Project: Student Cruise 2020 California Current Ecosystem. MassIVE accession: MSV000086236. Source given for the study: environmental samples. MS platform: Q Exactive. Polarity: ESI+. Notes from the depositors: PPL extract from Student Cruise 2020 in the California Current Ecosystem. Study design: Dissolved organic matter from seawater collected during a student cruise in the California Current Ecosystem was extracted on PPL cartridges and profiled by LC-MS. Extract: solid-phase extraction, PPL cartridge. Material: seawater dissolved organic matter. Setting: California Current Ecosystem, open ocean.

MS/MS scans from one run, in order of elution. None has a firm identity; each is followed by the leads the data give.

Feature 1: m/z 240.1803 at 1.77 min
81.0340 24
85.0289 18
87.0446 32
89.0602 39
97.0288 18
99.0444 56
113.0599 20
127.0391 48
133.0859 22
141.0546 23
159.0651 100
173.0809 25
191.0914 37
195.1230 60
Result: Likely formula C10H22O5 ([M+NH4]+, ion C10H26NO5+).
Peak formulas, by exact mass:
  81.0340: C5H5O+
  85.0289: C4H5O2+
  87.0446: C4H7O2+
  89.0602: C4H9O2+
  97.0288: C5H5O2+
  99.0444: C5H7O2+
  113.0599: C6H9O2+
  195.1230: C8H19O5+ (C2H7N lost)

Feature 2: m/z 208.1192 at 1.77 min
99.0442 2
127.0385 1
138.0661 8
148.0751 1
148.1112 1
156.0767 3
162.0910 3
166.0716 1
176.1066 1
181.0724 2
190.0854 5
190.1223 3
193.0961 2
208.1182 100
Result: No annotation.

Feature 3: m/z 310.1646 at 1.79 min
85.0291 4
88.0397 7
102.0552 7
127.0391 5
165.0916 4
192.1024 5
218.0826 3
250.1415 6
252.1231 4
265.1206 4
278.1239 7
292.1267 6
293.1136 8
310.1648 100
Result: Tentative composition C16H24NO5+.
Peak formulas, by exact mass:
  85.0291: C4H5O2+
  88.0397: C3H6NO2+
  102.0552: C4H8NO2+
  127.0391: C6H7O3+
  165.0916: C10H13O2+
  192.1024: C11H14NO2+
  252.1231: C13H18NO4+ (C3H6O lost)
  310.1648: precursor

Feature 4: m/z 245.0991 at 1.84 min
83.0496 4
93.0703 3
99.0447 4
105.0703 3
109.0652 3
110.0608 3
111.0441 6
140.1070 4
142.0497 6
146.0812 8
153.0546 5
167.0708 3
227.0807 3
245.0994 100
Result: Fragments with one fitting formula: 140.1070 C8H14NO+, 109.0652 C7H9O+, 105.0703 C8H9+, 93.0703 C7H9+, 83.0496 C5H7O+.

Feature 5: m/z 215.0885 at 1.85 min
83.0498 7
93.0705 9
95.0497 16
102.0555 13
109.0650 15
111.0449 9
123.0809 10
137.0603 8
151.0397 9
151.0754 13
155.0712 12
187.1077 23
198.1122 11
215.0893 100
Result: Tentative composition C8H16NaO5+.
Peak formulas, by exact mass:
  83.0498: C5H7O+
  93.0705: C7H9+
  95.0497: C6H7O+
  109.0650: C7H9O+
  111.0449: C6H7O2+
  123.0809: C8H11O+ (H5NaO4 lost)
  137.0603: C8H9O2+ (H7NaO3 lost)
  155.0712: C8H11O3+ (H5NaO2 lost)
  215.0893: precursor

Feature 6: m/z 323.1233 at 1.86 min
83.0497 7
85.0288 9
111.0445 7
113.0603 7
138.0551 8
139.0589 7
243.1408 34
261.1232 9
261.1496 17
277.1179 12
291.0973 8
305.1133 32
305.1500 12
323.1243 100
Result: Tentative composition C15H19N2O6+.
Peak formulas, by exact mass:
  83.0497: C5H7O+
  85.0288: C4H5O2+
  111.0445: C6H7O2+
  113.0603: C6H9O2+
  138.0551: C7H8NO2+
  261.1232: C14H17N2O3+ (CH2O3 lost)
  305.1133: C15H17N2O5+ (H2O lost)
  323.1243: precursor

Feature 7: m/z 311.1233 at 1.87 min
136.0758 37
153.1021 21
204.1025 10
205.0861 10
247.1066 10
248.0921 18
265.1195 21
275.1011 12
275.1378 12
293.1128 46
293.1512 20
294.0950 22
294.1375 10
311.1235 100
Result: Likely formula C14H18N2O6 ([M+H]+, ion C14H19N2O6+).
Peak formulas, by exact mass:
  136.0758: C8H10NO+
  153.1021: C8H13N2O+
  204.1025: C12H14NO2+
  205.0861: C12H13O3+
  248.0921: C13H14NO4+ (CH5NO2 lost)
  265.1195: C13H17N2O4+ (CH2O2 lost)
  311.1235: precursor

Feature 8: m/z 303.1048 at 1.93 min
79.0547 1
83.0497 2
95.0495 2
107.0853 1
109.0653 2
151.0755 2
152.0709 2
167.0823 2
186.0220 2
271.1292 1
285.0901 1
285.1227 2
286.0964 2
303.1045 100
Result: Tentative composition C11H20NaO8+. Another ion of the same compound would help confirm this.

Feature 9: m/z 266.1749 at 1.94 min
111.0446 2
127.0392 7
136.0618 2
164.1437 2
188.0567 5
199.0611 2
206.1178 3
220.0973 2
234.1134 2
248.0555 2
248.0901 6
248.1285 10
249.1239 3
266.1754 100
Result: Tentative composition C15H24NO3+.

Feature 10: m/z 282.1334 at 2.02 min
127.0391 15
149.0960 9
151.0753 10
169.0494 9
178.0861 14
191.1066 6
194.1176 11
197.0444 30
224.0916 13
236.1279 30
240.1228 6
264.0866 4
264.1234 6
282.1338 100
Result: Likely CC(=O)CC(C)NC(Cc1ccc(O)c(O)c1)C(=O)O or a close isomer (C14H19NO5, [M+H]+).
Peak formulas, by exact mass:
  127.0391: C6H7O3+
  149.0960: C10H13O+
  151.0753: C9H11O2+
  169.0494: C8H9O4+
  178.0861: C10H12NO2+
  191.1066: C12H15O2+ (C2H5NO3 lost)
  194.1176: C11H16NO2+ (C3H4O3 lost)
  197.0444: C9H9O5+ (C5H11N lost)
  224.0916: C11H14NO4+ (C3H6O lost)
  236.1279: C13H18NO3+ (CH2O2 lost)
  240.1228: C12H18NO4+ (C2H2O lost)
  264.1234: C14H18NO4+ (H2O lost)
  282.1338: precursor

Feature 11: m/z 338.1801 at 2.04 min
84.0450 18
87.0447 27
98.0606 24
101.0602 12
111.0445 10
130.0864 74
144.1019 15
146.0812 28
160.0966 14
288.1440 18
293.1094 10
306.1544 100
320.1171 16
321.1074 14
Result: Likely formula C14H27NO8 ([M+H]+, ion C14H28NO8+). Likely class: Organooxygen compounds.
Peak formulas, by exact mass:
  84.0450: C4H6NO+
  87.0447: C4H7O2+
  98.0606: C5H8NO+
  101.0602: C5H9O2+
  111.0445: C6H7O2+
  130.0864: C6H12NO2+
  144.1019: C7H14NO2+
  146.0812: C6H12NO3+
  160.0966: C7H14NO3+
  288.1440: C13H22NO6+ (CH6O2 lost)

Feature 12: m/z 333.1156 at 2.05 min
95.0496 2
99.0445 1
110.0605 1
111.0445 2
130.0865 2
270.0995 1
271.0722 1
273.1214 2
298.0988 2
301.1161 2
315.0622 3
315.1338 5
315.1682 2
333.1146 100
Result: The ion is C12H22NaO9+. Another ion of the same compound would help confirm this.

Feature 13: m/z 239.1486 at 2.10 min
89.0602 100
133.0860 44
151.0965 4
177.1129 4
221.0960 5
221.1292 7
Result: [M+H]+ of C10H22O6, probably pentaethylene glycol, OCCOCCOCCOCCOCCO. Likely class: Organooxygen compounds.
Chance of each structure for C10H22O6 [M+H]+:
  pentaethylene glycol, OCCOCCOCCOCCOCCO, p=77%
  none of these, p=23%
Peak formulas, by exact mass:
  89.0602: C4H9O2+ from *CCOCCO
  133.0860: C6H13O3+ from *CCOCCOCCO
  177.1129: C8H17O4+ from *CCOCCOCCOCCO

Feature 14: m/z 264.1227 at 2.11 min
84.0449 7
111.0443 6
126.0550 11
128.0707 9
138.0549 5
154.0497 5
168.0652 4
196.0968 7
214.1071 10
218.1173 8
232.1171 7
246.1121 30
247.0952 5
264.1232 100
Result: The ion is C14H18NO4+.
Peak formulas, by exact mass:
  84.0449: C4H6NO+
  111.0443: C6H7O2+
  126.0550: C6H8NO2+
  128.0707: C6H10NO2+
  138.0549: C7H8NO2+
  154.0497: C7H8NO3+
  168.0652: C8H10NO3+ (C6H8O lost)
  196.0968: C10H14NO3+ (C4H4O lost)
  214.1071: C10H16NO4+ (C4H2 lost)
  218.1173: C13H16NO2+ (CH2O2 lost)
  264.1232: precursor

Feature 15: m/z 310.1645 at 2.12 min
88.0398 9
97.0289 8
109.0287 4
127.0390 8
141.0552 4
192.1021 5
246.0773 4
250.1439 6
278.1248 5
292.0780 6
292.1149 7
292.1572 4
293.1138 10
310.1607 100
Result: Precursor loses C2H4O2 to 250.1439. Fragments with one fitting formula: 141.0552 C7H9O3+, 127.0390 C6H7O3+, 109.0287 C6H5O2+, 97.0289 C5H5O2+, 88.0398 C3H6NO2+.

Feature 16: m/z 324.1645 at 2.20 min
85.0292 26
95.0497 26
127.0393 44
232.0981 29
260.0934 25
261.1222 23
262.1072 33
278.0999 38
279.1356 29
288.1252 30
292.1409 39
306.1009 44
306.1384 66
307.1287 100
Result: Fragments with one fitting formula: 127.0393 C6H7O3+, 95.0497 C6H7O+, 85.0292 C4H5O2+.

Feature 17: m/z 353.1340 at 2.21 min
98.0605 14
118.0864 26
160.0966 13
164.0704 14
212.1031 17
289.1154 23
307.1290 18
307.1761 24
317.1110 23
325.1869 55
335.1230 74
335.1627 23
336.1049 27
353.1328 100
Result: Tentative composition C16H21N2O7+.

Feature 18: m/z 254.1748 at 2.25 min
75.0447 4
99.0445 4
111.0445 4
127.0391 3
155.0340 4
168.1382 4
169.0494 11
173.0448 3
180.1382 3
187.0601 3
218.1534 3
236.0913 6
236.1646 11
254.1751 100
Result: Precursor loses H2O to 236.1646, 2 H2O to 218.1534. Fragments with one fitting formula: 127.0391 C6H7O3+, 111.0445 C6H7O2+, 99.0445 C5H7O2+, 75.0447 C3H7O2+.

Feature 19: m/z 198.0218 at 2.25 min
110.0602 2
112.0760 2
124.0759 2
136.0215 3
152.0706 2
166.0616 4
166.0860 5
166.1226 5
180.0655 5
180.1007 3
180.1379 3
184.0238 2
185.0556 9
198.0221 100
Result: Fragments with one fitting formula: 110.0602 C6H8NO+.

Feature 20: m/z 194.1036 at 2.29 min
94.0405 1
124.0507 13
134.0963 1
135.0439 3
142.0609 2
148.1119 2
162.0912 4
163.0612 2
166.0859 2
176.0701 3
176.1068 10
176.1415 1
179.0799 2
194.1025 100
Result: Precursor loses CH5N to 163.0612. Fragments with one fitting formula: 134.0963 C9H12N+, 124.0507 C5H6N3O+, 94.0405 C4H4N3+.

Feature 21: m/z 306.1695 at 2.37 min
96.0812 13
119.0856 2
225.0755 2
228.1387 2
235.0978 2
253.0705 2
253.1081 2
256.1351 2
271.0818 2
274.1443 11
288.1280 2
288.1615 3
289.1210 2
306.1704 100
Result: [M+H]+ of C17H23NO4; a weak lead is COC1CC=C2CCN3CCCC4(O)COC(=O)C=C4C23C1 or something close to it.
Chance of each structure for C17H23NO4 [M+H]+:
  COC1CC=C2CCN3CCCC4(O)COC(=O)C=C4C23C1, p=18%
  none of these, p=82%
Peak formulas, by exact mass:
  96.0812: C6H10N+
  119.0856: C9H11+
  228.1387: C15H18NO+ (C2H6O3 lost)
  235.0978: C13H15O4+ (C4H9N lost)
  274.1443: C16H20NO3+ (CH4O lost)
  306.1704: precursor

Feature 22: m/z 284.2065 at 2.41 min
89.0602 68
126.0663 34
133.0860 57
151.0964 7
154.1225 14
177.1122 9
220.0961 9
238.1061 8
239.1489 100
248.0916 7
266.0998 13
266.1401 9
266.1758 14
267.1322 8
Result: Tentative composition C12H30NO6+.
Peak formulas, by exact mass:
  89.0602: C4H9O2+
  133.0860: C6H13O3+
  151.0964: C6H15O4+
  154.1225: C9H16NO+
  239.1489: C10H23O6+ (C2H7N lost)

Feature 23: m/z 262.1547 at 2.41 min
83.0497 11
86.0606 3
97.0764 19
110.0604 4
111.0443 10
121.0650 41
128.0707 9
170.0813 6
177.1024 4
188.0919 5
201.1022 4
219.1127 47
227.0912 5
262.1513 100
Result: Fragments with one fitting formula: 128.0707 C6H10NO2+, 121.0650 C8H9O+, 111.0443 C6H7O2+, 110.0604 C6H8NO+, 97.0764 C5H9N2+, 86.0606 C4H8NO+, 83.0497 C5H7O+.

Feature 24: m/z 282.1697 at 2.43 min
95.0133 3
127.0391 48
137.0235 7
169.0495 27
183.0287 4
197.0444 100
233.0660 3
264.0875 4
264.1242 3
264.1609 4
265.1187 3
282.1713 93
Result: The ion is C15H24NO4+.

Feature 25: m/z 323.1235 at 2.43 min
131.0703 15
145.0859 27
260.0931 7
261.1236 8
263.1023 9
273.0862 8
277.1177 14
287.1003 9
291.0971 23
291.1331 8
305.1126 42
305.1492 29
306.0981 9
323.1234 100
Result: The ion is C15H19N2O6+.

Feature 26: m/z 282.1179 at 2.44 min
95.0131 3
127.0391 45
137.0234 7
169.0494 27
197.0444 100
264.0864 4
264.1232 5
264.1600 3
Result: Likely formula C10H16O8 ([M+NH4]+, ion C10H20NO8+).
Peak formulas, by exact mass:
  127.0391: C6H7O3+
  137.0234: C7H5O3+
  169.0494: C8H9O4+
  197.0444: C9H9O5+ (CH11NO3 lost)

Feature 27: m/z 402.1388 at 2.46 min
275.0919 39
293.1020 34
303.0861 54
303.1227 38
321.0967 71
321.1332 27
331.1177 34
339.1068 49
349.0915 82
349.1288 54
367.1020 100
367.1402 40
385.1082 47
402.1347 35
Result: Likely formula C17H20O10 ([M+NH4]+, ion C17H24NO10+).

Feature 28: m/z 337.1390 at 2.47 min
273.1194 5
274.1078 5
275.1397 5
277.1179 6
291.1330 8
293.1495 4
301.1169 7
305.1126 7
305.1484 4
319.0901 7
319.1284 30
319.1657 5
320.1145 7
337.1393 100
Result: The ion is C16H21N2O6+.

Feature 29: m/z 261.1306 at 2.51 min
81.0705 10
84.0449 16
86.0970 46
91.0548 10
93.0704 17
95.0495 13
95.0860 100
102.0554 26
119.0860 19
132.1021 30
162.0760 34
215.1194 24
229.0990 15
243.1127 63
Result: Fragments with one fitting formula: 132.1021 C6H14NO2+, 119.0860 C9H11+, 95.0860 C7H11+, 95.0495 C6H7O+, 93.0704 C7H9+, 91.0548 C7H7+, 81.0705 C6H9+.
